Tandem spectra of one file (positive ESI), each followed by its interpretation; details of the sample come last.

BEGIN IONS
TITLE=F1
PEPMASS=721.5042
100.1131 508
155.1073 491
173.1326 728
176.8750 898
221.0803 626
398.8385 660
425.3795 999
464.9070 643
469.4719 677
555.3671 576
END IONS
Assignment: Low-mass fragments fit 173.1326 C13H17+, 100.1131 C6H14N+. Retention 16.8 min. Energy setting: 15.

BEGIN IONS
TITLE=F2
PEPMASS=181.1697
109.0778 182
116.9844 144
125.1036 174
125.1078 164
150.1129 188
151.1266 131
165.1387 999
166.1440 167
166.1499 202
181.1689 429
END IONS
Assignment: Ion C11H21N2+, likely [M+H]+ of C11H20N2; structure open. Much of the strong signal is not assigned to this ion. Retention 20.3 min. Energy setting: 15.

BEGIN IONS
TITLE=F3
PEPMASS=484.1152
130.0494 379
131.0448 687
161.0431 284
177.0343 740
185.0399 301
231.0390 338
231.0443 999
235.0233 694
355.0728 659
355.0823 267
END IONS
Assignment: Precursor loses C5H7NO3 to 355.0728. Ranked ion formulas (unconfirmed): C23H22N3O7S+ (93% of fragment height). Retention 12.5 min. Energy setting: 15.

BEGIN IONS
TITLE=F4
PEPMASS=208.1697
122.9577 118
137.0816 84
162.0915 273
177.1144 94
178.0760 99
178.1239 167 C11H16NO+ (C2H6 lost)
192.1389 774 C12H18NO+ (CH4 lost)
193.1460 765 C12H19NO+•
203.7788 99
208.1697 999 precursor
END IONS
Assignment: Ion C13H22NO+, likely [M+H]+ of C13H21NO; structure open. A better scan would help confirm this. (p = 0.75). Retention 13.1 min. Energy setting: 15.

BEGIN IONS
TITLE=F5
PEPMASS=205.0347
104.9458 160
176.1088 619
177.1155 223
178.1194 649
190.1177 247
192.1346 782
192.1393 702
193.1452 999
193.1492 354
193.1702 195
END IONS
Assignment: Not annotated. Retention 12.3 min. Energy setting: 15.

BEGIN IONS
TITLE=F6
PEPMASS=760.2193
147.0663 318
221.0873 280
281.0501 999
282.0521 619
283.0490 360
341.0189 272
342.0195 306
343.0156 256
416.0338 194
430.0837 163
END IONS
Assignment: Likely siloxane background ion. (p = 0.95). Retention 12.5 min. Energy setting: 15.

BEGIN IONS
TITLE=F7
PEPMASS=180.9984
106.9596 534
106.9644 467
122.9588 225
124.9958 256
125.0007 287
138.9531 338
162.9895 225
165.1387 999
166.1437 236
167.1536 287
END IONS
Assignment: Precursor loses C3H6 to 138.9531. The spectrum may be mixed. Retention 13.6 min. Energy setting: 15.

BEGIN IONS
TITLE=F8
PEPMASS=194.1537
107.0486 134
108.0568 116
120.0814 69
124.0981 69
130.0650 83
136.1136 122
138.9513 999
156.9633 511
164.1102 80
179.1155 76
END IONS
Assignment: Low-mass fragments fit 120.0814 C8H10N+. Retention 13.6 min. Energy setting: 15.

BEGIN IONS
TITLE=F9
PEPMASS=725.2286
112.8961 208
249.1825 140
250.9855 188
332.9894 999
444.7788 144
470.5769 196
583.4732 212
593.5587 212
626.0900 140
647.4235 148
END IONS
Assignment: Tentative composition C33H41O18+. A better scan would help confirm this. Much of the strong signal is not assigned to this ion. Retention 20.8 min. Energy setting: 15.

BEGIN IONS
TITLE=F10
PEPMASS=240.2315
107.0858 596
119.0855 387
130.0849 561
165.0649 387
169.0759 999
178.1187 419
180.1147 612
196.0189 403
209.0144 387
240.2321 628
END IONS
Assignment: No confident match or formula. The spectrum may be mixed. Retention 15.2 min. Energy setting: 15.

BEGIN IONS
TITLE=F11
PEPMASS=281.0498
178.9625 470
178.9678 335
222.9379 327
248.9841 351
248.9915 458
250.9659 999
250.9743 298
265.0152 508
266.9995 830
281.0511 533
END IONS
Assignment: No annotation. Retention 16.6 min. Energy setting: 15.

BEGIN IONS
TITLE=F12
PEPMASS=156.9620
111.0550 362
117.0582 303
138.9512 999 C2H3O3S2+ (H2O lost)
END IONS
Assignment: Tentative composition C2H5O4S2+. (p = 0.61). Retention 15.2 min. Energy setting: 15.

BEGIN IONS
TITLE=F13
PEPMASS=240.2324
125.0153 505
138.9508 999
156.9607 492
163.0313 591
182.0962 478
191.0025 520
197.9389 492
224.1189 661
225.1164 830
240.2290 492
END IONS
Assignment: Tentative composition C15H30NO+. A better scan would help confirm this. Much of the strong signal is not assigned to this ion. Retention 11.6 min. Energy setting: 15.

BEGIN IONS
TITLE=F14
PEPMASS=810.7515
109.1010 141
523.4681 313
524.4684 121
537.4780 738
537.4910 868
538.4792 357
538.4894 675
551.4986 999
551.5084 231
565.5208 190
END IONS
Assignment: Composition C50H100NO6+; not identified further. Retention 16.0 min. Energy setting: 15.

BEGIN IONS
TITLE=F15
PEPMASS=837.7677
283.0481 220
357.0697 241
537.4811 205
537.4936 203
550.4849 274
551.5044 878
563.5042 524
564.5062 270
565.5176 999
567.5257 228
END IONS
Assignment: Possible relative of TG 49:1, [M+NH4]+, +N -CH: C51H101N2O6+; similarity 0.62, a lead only. The spectrum may be mixed. Retention 16.0 min. Energy setting: 15.

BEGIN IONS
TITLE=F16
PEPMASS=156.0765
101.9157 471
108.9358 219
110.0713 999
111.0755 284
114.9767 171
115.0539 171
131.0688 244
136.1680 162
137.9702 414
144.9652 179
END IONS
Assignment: Ion C6H10N3O2+, likely [M+H]+ of C6H9N3O2; structure open. Much of the strong signal is not assigned to this ion. Retention 12.0 min. Energy setting: 15.

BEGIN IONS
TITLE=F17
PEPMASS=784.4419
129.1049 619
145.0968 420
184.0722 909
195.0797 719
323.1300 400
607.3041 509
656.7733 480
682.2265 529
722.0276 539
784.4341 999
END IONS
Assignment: Low-mass fragments fit 145.0968 C6H13N2O2+. The spectrum may be mixed. Retention 11.6 min. Energy setting: 15.

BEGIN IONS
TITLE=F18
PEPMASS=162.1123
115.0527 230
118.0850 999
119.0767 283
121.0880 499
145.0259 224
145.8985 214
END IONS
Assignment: Tentative composition C7H16NO3+. Another ion of the same compound would help confirm this. Much of the strong signal is not assigned to this ion. The spectrum may be mixed. Retention 13.3 min. Energy setting: 15.

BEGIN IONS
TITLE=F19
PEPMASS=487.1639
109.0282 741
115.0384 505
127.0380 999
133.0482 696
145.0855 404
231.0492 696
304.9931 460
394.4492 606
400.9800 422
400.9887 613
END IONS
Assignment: Tentative composition C18H31O15+. Much of the strong signal is not assigned to this ion. Retention 12.5 min. Energy setting: 15.

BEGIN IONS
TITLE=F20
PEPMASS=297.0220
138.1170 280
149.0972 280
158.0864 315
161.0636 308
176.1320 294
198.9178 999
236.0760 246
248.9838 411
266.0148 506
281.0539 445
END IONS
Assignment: No annotation. Retention 14.8 min. Energy setting: 15.

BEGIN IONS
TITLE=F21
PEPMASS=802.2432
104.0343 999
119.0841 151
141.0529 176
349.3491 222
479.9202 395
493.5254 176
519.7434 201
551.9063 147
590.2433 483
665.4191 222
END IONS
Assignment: Low-mass fragments fit 104.0343 C3H6NO3+. Retention 20.5 min. Energy setting: 15.

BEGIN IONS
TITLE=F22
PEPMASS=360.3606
241.1220 45
268.3004 999 C18H38N+ (C7H8 lost)
269.3023 116
327.9888 50
333.0841 61
338.2271 63
346.8940 50
353.1342 50
360.3571 570
360.3651 380 precursor
END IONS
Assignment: [M]+ of C25H46N; a weak lead is Cetalkonium, CCCCCCCCCCCCCCCC[N+](C)(C)Cc1ccccc1 or something close to it. Class: Benzene and substituted derivatives. (p = 0.56). Retention 20.2 min. Energy setting: 15.
Ranked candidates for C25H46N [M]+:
0.56 Cetalkonium, CCCCCCCCCCCCCCCC[N+](C)(C)Cc1ccccc1
0.04 benzyl-diethyl-tetradecylazanium, CCCCCCCCCCCCCC[N+](CC)(CC)Cc1ccccc1
0.40 other

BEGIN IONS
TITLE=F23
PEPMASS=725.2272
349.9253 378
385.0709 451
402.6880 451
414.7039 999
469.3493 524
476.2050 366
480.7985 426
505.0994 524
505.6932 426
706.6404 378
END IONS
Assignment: Tentative composition C33H41O18+. A better scan would help confirm this. Much of the strong signal is not assigned to this ion. Retention 20.3 min. Energy setting: 15.

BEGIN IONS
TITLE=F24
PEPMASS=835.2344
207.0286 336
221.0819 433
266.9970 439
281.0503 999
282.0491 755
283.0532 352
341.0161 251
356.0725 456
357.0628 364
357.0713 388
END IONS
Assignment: Likely siloxane background ion. A better scan would help confirm this. (p = 0.93) The spectrum may be mixed. Retention 13.8 min. Energy setting: 15.

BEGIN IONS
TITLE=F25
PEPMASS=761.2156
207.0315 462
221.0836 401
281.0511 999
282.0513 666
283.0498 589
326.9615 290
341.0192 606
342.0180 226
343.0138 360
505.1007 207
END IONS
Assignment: Likely siloxane background ion. A better scan would help confirm this. (p = 0.93). Retention 12.9 min. Energy setting: 15.

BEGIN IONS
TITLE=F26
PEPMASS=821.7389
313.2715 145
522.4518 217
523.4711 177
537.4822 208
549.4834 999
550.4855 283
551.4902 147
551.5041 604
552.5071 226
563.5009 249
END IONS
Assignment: Composition C51H98NO6+; not identified further. The selected precursor is its M+1 isotope peak. Retention 15.7 min. Energy setting: 15.

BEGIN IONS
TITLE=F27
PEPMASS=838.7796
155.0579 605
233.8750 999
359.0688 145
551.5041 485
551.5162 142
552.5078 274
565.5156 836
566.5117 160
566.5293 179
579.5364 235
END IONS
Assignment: Tentative composition C52H104NO6+. Retention 16.2 min. Energy setting: 15.

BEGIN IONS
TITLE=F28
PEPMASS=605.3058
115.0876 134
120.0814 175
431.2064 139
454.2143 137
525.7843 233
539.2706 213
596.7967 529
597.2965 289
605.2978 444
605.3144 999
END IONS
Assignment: Likely multiply charged ion. Another ion of the same compound would help confirm this. (p = 0.90) The spectrum may be mixed. Retention 14.8 min. Energy setting: 15.

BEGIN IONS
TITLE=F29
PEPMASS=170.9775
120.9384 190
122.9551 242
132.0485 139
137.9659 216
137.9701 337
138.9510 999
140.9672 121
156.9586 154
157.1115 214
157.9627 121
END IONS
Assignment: Likely inorganic or metal-containing ion. (p = 0.80) The spectrum may be mixed. Retention 15.1 min. Energy setting: 15.

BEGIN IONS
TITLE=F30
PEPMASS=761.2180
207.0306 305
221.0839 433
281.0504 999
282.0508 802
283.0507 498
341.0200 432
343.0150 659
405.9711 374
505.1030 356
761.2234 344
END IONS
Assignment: Likely siloxane background ion. A better scan would help confirm this. (p = 0.93). Retention 14.3 min. Energy setting: 15.

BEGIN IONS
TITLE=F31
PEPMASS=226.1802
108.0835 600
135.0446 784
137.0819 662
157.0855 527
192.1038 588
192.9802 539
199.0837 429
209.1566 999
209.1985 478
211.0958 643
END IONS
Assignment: Tentative composition C13H24NO2+. A better scan would help confirm this. Much of the strong signal is not assigned to this ion. Retention 17.8 min. Energy setting: 15.

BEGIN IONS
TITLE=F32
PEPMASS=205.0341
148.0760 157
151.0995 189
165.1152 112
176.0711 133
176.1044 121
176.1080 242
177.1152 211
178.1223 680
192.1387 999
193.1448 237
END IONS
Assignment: No annotation. Retention 15.1 min. Energy setting: 15.

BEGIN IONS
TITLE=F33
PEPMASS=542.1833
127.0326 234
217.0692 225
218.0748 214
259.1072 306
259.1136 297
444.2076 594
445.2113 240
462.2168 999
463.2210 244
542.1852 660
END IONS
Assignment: Precursor loses HPO3 to 462.2168, H3PO4 to 444.2076. Retention 11.7 min. Energy setting: 15.

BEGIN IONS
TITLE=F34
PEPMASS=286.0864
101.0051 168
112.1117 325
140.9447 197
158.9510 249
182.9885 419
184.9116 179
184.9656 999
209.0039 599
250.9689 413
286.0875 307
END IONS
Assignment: Low-mass fragments fit 112.1117 C7H14N+. Retention 12.9 min. Energy setting: 15.

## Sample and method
Mass spectrometer: Waters SYNAPT G2-S
